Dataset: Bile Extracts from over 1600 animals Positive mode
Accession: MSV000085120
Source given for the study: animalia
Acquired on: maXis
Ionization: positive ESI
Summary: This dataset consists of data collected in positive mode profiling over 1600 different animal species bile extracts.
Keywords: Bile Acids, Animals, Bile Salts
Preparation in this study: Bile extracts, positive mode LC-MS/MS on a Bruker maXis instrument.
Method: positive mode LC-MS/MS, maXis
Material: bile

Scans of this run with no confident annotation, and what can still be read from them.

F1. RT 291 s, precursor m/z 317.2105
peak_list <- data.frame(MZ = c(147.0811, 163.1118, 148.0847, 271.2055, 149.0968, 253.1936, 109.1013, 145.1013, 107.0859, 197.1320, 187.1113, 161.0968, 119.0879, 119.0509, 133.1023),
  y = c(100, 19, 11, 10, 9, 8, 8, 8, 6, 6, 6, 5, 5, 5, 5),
  assignment = c("C10H11O+", "C11H15O+", NA, "C19H27O+ (loss of CH2O2)", "C10H13O+", "C19H25+ (loss of CH2O2 + H2O)", "C8H13+", "C11H13+", "C8H11+", "C15H17+", "C13H15O+", "C11H13O+", NA, NA, "C10H13+"))
Annotation: Ion formula C20H29O3+; adduct and structure open. A better scan would help confirm this.

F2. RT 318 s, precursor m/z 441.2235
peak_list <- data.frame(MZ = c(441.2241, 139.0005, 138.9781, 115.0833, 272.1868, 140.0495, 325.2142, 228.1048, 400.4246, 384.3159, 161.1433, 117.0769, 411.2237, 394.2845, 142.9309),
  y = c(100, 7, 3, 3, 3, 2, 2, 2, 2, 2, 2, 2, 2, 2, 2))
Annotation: Ion formula probably C24H34NaO6+. A better scan would help confirm this.

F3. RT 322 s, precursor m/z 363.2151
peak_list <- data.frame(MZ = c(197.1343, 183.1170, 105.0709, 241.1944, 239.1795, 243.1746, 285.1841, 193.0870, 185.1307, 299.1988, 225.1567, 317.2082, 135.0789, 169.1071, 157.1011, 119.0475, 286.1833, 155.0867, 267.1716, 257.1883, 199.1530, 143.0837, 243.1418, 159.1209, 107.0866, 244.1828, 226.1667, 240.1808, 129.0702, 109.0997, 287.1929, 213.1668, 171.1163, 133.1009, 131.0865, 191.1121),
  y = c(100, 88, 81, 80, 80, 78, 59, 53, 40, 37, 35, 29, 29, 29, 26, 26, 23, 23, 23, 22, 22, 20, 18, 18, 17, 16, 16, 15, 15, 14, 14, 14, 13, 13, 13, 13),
  assignment = c(NA, "C14H15+", "C8H9+", "C18H25+", "C18H23+", "C17H23O+", "C19H25O2+ (loss of C2H6O3)", "C11H13O3+", "C14H17+", "C20H27O2+ (loss of CH2O2 + H2O)", NA, "C20H29O3+ (loss of CH2O2)", "C9H11O+", NA, "C12H13+", "C8H7O+", NA, "C12H11+", "C19H23O+ (loss of C2H8O4)", "C18H25O+", NA, "C11H11+", NA, NA, "C8H11+", NA, NA, NA, "C10H9+", "C8H13+", NA, NA, "C13H15+", "C10H13+", "C10H11+", NA))
Annotation: Ion C21H31O5+, likely [M+H]+ of C21H30O5; structure open.
Chance of each structure for C21H30O5 [M+H]+: C=C1C(=O)OC23CCC4C(C)(C(=O)OC)CCCC4(C)C2CCC1(O)C3 (10%); none of these (90%)

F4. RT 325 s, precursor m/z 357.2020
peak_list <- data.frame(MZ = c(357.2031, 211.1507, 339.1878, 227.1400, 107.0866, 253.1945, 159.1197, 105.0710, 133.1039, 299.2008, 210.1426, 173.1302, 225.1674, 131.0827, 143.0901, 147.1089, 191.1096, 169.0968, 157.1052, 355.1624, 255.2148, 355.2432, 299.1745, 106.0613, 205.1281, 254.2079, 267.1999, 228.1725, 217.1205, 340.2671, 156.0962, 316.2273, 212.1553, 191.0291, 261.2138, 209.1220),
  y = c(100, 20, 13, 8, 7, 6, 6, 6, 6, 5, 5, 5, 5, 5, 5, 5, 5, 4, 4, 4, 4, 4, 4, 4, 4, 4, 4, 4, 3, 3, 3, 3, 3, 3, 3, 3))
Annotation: Ion formula probably C20H30NaO4+.

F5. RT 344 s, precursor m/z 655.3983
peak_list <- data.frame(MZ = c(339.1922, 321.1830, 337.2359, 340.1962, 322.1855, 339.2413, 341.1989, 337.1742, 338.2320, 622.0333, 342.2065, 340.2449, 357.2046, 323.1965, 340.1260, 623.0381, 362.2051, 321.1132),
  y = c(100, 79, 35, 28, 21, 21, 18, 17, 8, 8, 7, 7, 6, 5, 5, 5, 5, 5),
  assignment = c(NA, NA, NA, NA, NA, NA, NA, "C20H26NaO3+", NA, NA, NA, NA, NA, "C20H28NaO2+", NA, NA, NA, "C20H17O4+"))
Annotation: Ion formula probably C40H56NaO6+.

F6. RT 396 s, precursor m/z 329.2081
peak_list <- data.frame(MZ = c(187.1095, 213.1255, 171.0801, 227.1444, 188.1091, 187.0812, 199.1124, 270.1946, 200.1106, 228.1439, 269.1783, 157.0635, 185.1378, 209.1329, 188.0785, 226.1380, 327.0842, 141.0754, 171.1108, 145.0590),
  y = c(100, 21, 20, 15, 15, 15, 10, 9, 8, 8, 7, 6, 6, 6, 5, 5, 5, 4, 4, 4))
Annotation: Ion formula probably C21H29O3+. A better scan would help confirm this. Some main peaks are unassigned, so the spectrum may be mixed.

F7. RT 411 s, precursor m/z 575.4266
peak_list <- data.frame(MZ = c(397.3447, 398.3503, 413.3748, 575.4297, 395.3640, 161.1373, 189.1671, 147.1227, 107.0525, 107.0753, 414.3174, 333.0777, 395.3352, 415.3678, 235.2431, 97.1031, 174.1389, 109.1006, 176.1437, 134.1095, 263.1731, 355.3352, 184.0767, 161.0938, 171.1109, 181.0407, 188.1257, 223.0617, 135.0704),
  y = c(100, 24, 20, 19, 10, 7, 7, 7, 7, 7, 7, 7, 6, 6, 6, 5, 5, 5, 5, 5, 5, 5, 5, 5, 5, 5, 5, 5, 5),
  assignment = c("C28H45O+", NA, "C29H49O+", "C35H59O6+ precursor", "C29H47+", NA, NA, NA, NA, NA, NA, NA, NA, NA, "C17H31+", NA, NA, "C8H13+", NA, NA, NA, "C26H43+", NA, NA, NA, NA, NA, "C11H11O5+", NA))
Annotation: Ion formula probably C35H59O6+. A better scan would help confirm this.

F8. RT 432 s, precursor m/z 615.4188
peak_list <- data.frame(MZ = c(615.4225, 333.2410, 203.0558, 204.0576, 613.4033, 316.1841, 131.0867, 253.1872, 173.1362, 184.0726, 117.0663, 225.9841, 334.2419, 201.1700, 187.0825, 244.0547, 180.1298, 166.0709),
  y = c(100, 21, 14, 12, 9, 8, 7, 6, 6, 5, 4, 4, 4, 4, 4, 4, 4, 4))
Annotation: Probably LPC 23:1, C31H62NO7P, as [M+Na]+. What was isolated is the M+1 isotope of that ion.

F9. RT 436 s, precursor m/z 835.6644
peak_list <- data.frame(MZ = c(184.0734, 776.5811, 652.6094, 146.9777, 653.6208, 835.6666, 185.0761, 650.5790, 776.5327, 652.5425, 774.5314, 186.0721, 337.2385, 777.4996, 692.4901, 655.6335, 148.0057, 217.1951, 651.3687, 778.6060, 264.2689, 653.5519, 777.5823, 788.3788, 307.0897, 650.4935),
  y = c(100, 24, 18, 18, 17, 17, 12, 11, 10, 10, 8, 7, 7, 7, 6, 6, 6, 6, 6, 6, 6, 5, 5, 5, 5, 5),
  assignment = c("C5H15NO4P+", NA, NA, NA, NA, "C49H92N2O6P+ precursor", NA, "C37H81NO5P+", NA, "C39H75NO4P+", NA, NA, NA, NA, NA, NA, NA, "C16H25+", NA, "C46H85NO6P+ (loss of C3H7N)", "C18H34N+", NA, NA, NA, NA, "C38H69NO5P+"))
Annotation: Ion C49H92N2O6P+, likely [M+H]+ of C49H91N2O6P; structure open. Class: Sphingolipids.

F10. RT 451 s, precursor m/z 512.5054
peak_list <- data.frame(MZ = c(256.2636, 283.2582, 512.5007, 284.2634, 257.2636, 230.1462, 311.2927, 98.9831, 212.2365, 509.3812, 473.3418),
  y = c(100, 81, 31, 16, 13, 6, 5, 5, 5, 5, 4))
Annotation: Ion formula C32H66NO3+; adduct and structure open. A better scan would help confirm this.

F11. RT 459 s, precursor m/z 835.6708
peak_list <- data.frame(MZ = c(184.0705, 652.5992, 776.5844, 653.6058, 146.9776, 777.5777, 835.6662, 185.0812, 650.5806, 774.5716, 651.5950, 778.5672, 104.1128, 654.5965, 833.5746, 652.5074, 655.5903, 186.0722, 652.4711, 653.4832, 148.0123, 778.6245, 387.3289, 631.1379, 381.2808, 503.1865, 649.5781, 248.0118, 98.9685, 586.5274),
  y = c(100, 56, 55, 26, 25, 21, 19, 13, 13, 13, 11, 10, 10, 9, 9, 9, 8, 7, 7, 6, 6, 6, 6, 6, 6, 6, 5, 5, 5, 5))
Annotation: Ion formula C47H93N2NaO6P+; adduct and structure open.

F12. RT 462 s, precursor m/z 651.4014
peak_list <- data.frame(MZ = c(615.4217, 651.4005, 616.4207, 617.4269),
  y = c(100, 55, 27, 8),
  assignment = c("C35H60NaO7+ (loss of HCl)", "C35H61ClNaO7+ precursor", NA, NA))
Annotation: Ion C35H61ClNaO7+, likely [M+Na]+ of C35H61ClO7; structure open.
Chance of each structure for C35H61ClO7 [M+Na]+: CCC(CCC(C)C1CCC2C3CC(Cl)C4(O)CC(OC5OC(CO)C(O)C(O)C5O)CCC4(C)C3CCC12C)C(C)C (46%); none of these (54%)

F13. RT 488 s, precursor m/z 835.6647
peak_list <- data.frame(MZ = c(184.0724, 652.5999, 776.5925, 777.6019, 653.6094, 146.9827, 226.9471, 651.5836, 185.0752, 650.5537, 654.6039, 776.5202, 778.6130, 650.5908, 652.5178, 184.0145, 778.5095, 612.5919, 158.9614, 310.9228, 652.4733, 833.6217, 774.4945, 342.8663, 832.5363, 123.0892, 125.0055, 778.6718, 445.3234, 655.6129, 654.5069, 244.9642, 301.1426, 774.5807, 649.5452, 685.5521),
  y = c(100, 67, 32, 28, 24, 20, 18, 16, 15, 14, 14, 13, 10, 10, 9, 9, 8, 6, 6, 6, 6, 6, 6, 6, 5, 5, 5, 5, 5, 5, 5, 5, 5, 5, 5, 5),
  assignment = c(NA, NA, "C44H84NNaO6P+ (loss of C3H9N)", NA, NA, NA, NA, NA, NA, NA, NA, NA, "C44H86NNaO6P+ (loss of C3H7N)", NA, NA, NA, NA, NA, NA, NA, NA, NA, NA, NA, NA, "C5H12N2Na+", NA, NA, NA, NA, NA, NA, NA, NA, NA, NA))
Annotation: Ion formula probably C47H93N2NaO6P+.

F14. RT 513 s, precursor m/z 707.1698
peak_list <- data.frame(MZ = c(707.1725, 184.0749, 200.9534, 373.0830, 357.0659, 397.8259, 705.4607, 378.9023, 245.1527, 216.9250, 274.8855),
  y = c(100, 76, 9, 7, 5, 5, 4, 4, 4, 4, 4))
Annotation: Reads as siloxane background ion. A better scan would help confirm this.

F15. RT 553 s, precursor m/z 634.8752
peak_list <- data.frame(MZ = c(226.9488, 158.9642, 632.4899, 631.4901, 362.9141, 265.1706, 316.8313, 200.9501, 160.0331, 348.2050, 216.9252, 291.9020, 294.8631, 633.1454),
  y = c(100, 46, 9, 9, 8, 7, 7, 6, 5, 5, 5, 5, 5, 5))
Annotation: Reads as inorganic or metal-containing ion. A better scan would help confirm this.

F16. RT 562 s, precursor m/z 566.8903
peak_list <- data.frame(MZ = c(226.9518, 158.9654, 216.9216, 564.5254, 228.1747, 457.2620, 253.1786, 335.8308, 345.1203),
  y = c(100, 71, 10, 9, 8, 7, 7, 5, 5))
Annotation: Reads as inorganic or metal-containing ion.
